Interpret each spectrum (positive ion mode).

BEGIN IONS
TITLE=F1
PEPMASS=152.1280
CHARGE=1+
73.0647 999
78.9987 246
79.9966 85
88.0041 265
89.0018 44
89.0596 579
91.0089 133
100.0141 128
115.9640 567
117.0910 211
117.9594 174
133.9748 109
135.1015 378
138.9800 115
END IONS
[M+NH4]+ of C6H14O3; best candidate, uncertain: 2-(2-Ethoxyethoxy)ethanol, CCOCCOCCO. Confidence 0.67. RT = 704 s.
Annotated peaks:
- 135.1015 C6H15O3+
- 117.0910 C6H13O2+
- 89.0596 C4H9O2+
- 73.0647 C4H9O+
Possible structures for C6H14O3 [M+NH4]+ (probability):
- 2-(2-Ethoxyethoxy)ethanol, CCOCCOCCO 67%
- not listed 33%

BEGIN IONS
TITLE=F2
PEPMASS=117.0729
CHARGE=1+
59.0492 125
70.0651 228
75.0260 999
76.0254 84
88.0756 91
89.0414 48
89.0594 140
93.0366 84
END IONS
Neutral losses: C3H6 to 75.0260. RT = 704 s

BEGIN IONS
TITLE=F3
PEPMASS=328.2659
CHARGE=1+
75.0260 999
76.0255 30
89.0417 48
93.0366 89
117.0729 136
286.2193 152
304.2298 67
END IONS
Neutral losses: C3H6 to 286.2193. Ranked ion formulas (unconfirmed): C19H38NOS+ (73% of fragment height). RT = 705 s

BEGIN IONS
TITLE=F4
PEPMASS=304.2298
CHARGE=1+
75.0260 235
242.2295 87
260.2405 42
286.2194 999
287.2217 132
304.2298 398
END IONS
Neutral losses: H2O to 286.2194. Ranked ion formulas (unconfirmed): C16H34NO2S+ (75% of fragment height). RT = 706 s

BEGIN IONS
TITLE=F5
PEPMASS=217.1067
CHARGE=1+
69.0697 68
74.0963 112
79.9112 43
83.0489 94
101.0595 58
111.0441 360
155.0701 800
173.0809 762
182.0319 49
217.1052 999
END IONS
Fragments with one fitting formula: 155.0701 C8H11O3+, 111.0441 C6H7O2+, 101.0595 C5H9O2+, 83.0489 C5H7O+, 74.0963 C4H12N+, 69.0697 C5H9+. RT = 707 s

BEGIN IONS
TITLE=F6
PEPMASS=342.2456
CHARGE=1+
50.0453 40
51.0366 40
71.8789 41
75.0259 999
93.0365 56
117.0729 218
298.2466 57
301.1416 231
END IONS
Ion formula probably C19H36NO2S+. This ion alone may not settle the call. Confidence 0.59. RT = 707 s.
Annotated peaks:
- 117.0729 C6H13S+
- 93.0365 C3H9OS+
- 75.0259 C3H7S+

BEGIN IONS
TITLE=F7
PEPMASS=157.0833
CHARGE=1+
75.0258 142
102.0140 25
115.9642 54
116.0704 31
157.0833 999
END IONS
Ion formula probably C6H14NaO3+. This ion alone may not settle the call. RT = 708 s

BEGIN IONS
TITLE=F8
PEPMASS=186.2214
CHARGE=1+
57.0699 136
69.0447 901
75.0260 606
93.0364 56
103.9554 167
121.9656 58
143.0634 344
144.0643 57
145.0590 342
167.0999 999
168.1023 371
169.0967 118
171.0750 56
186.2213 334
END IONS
Ion formula probably C12H28N+. A better scan would help confirm this. Much of the strong signal is not assigned to this ion. RT = 708 s

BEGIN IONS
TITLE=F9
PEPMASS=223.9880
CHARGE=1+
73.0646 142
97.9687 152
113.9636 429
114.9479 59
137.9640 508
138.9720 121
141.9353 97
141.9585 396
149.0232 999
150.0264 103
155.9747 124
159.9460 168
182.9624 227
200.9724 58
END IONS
Likely inorganic or metal-containing ion. Confidence 0.80. RT = 709 s

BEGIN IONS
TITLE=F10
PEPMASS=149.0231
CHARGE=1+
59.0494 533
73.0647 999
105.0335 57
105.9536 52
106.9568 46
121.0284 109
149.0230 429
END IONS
Ion formula C8H5O3+; adduct and structure open. A better scan would help confirm this. Much of the strong signal is not assigned to this ion. RT = 710 s

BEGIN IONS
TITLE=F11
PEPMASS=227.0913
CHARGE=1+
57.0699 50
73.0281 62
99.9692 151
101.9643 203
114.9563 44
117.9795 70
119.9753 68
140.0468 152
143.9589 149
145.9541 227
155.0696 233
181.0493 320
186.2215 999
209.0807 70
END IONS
C11H15O5+; most likely C11H14O5 as [M+H]+. No structure assigned. Much of the strong signal is not assigned to this ion. RT = 710 s

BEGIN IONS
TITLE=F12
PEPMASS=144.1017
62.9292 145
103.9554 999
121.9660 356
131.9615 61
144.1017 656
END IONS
Ion formula probably C7H14NO2+. Much of the strong signal is not assigned to this ion. RT = 711 s

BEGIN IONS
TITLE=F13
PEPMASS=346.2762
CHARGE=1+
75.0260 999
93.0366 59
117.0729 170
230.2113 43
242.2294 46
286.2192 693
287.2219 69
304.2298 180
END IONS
Neutral losses: C3H6 to 304.2298. Ranked ion formulas (unconfirmed): C19H40NO2S+ (81% of fragment height). Top candidate: [M+H]+ of C19H39NO2S. If C19H40NO2S+: main product ions: 304.2298 C16H34NO2S+, 286.2192 C16H32NOS+, 230.2113 C13H28NO2+, 117.0729 C6H13S+, 93.0366 C3H9OS+, 75.0260 C3H7S+. RT = 712 s

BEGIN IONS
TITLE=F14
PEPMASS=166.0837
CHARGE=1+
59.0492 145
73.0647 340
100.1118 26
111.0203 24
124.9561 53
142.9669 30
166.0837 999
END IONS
C7H13NNaO2+; most likely C7H13NO2 as [M+Na]+. No structure assigned. This ion alone may not settle the call. Confidence 0.82. RT = 713 s.
Annotated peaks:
- 166.0837 C7H13NNaO2+ (precursor)
- 73.0647 C4H9O+
- 59.0492 C3H7O+

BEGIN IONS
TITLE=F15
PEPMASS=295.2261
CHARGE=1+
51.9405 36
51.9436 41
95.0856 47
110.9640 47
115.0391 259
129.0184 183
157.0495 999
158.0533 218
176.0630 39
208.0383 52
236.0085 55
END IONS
Ion formula probably C18H31O3+. This spectrum alone may not be enough to confirm it. Much of the strong signal is not assigned to this ion. RT = 714 s

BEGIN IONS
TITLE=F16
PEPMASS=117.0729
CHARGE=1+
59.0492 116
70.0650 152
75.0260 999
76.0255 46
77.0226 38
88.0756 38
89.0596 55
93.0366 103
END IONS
Neutral losses: C3H6 to 75.0260. RT = 714 s

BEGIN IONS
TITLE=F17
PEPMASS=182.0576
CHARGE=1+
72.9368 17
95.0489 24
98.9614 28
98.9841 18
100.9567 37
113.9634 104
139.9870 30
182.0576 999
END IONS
Ion formula probably C7H13KNO2+. This ion alone may not settle the call. RT = 714 s

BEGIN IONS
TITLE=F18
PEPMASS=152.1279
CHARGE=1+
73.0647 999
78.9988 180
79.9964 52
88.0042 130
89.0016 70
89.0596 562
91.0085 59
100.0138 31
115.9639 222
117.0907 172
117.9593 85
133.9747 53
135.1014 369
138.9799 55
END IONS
[M+NH4]+ of C6H14O3; best candidate, uncertain: 2-(2-Ethoxyethoxy)ethanol, CCOCCOCCO. Confidence 0.67. RT = 714 s.
Annotated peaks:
- 135.1014 C6H15O3+
- 117.0907 C6H13O2+
- 89.0596 C4H9O2+
- 73.0647 C4H9O+
Possible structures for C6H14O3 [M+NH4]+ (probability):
- 2-(2-Ethoxyethoxy)ethanol, CCOCCOCCO 67%
- not listed 33%

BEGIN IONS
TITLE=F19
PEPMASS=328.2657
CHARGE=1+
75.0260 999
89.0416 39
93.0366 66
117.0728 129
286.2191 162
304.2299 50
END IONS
Neutral losses: C3H6 to 286.2191. Ranked ion formulas (unconfirmed): C19H38NOS+ (76% of fragment height). Top candidate: [M+H]+ of C19H37NOS. If C19H38NOS+: main product ions: 286.2191 C16H32NOS+, 117.0728 C6H13S+, 93.0366 C3H9OS+, 75.0260 C3H7S+. RT = 715 s

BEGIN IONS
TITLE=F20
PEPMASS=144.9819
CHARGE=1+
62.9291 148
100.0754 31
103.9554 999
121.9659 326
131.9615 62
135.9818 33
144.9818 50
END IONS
Likely inorganic or metal-containing ion. Confidence 0.80. RT = 717 s

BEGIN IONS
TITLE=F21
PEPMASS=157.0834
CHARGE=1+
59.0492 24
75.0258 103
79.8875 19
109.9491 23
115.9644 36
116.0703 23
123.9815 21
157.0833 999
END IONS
Ion formula C6H14NaO3+; adduct and structure open. This ion alone may not settle the call. RT = 719 s

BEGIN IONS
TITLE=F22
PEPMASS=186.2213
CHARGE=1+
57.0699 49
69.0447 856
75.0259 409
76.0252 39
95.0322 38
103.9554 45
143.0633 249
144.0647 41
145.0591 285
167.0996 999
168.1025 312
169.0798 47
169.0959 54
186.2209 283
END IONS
Ion formula probably C12H28N+. A better scan would help confirm this. Much of the strong signal is not assigned to this ion. RT = 719 s

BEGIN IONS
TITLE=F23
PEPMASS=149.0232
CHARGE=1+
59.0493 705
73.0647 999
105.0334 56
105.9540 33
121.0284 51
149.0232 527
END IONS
Ion formula C8H5O3+; adduct and structure open. A better scan would help confirm this. Much of the strong signal is not assigned to this ion. RT = 720 s

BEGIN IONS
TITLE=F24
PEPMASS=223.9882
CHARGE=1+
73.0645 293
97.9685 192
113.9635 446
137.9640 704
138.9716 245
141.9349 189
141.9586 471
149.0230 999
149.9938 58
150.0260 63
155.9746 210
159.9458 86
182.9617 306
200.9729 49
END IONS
Likely inorganic or metal-containing ion. Confidence 0.80. RT = 720 s

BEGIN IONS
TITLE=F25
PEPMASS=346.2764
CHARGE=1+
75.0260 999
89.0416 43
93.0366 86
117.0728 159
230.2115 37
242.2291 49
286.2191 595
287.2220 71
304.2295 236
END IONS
Neutral losses: C3H6 to 304.2295. Ranked ion formulas (unconfirmed): C19H40NO2S+ (81% of fragment height). Top candidate: [M+H]+ of C19H39NO2S. If C19H40NO2S+: peaks explained: 304.2295 C16H34NO2S+, 286.2191 C16H32NOS+, 117.0728 C6H13S+, 93.0366 C3H9OS+, 89.0416 C4H9S+, 75.0260 C3H7S+. RT = 723 s

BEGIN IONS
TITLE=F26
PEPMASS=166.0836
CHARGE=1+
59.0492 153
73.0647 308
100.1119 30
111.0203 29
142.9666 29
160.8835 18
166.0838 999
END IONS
C7H13NNaO2+; most likely C7H13NO2 as [M+Na]+. No structure assigned. This ion alone may not settle the call. Confidence 0.79. RT = 724 s.
Annotated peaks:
- 166.0838 C7H13NNaO2+ (precursor)
- 73.0647 C4H9O+
- 59.0492 C3H7O+

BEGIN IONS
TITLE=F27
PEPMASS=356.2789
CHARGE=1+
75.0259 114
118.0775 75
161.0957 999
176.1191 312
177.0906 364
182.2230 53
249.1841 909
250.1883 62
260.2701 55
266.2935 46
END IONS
[M+NH4]+ of C20H34O4; best candidate, uncertain: 1,4-bis(2-tert-butylperoxypropan-2-yl)benzene, CC(C)(C)OOC(C)(C)c1ccc(C(C)(C)OOC(C)(C)C)cc1. Confidence 0.56. RT = 724 s.
Annotated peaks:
- 177.0906 C11H13O2+
- 176.1191 C12H16O+•
- 161.0957 C11H13O+
Possible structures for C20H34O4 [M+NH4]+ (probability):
- 1,4-bis(2-tert-butylperoxypropan-2-yl)benzene, CC(C)(C)OOC(C)(C)c1ccc(C(C)(C)OOC(C)(C)C)cc1 56%
- not listed 44%

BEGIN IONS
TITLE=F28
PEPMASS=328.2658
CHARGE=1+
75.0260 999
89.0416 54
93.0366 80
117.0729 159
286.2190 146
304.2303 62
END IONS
Neutral losses: C3H6 to 286.2190. Ranked ion formulas (unconfirmed): C19H38NOS+ (73% of fragment height). RT = 725 s

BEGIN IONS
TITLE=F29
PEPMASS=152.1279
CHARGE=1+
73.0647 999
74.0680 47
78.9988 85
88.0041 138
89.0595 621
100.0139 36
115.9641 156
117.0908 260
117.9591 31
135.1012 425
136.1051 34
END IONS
[M+NH4]+ of C6H14O3; best candidate, uncertain: 2-(2-Ethoxyethoxy)ethanol, CCOCCOCCO. Likely class: Organooxygen compounds. Confidence 0.66. RT = 726 s.
Annotated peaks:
- 135.1012 C6H15O3+
- 117.0908 C6H13O2+
- 89.0595 C4H9O2+
- 73.0647 C4H9O+
Possible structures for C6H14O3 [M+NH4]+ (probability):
- 2-(2-Ethoxyethoxy)ethanol, CCOCCOCCO 66%
- not listed 34%

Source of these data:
Listed for the study as a whole: Aspergillaceae sp., Meruliaceae sp.
MS platform: Q Exactive Plus
Study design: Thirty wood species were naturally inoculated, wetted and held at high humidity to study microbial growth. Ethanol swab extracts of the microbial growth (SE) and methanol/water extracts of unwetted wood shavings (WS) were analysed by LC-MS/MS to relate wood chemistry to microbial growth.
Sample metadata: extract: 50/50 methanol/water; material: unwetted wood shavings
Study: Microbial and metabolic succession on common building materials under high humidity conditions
